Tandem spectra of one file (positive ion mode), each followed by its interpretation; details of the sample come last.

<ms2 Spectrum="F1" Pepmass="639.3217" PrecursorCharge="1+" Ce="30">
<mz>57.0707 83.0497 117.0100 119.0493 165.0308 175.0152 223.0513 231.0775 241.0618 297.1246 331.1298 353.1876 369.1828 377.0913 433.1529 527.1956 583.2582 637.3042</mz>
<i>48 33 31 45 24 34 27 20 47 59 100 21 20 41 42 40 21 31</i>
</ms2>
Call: Fragments with one fitting formula: 83.0497 C5H7O+. No formula scored well. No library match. Observed at 15.9 min.

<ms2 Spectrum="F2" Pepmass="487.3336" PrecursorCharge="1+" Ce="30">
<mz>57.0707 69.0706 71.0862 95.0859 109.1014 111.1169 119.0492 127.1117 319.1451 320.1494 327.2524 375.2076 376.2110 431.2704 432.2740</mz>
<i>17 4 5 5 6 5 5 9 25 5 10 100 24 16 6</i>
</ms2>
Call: Ion C30H48O3P+, likely [M+H]+ of C30H47O3P; structure open. Observed at 15.9 min.

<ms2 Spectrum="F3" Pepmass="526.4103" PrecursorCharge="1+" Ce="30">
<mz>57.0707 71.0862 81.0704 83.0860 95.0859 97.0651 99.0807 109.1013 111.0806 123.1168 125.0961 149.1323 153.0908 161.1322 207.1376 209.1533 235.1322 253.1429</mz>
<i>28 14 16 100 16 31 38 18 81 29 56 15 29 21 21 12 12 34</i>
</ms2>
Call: Ion C30H56NO6+, likely [M+NH4]+ of C30H52O6; structure open. (p = 0.84). Observed at 16.0 min.

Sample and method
Species: Cricetulus griseus
Acquired on: Thermo Q Exactive Orbitrap
This injection: material: Golgi membrane from CHO cells; extract: acidified chloroform/methanol (1:2); Golgi membrane sample; chromatography: Reversed phase; ACQUITY BEH C8 column (2.1 × 100 mm, 1.7 µm)
Study: Analysis of short chain phosphatidylcholine (PC) on the Golgi membrane
Accession: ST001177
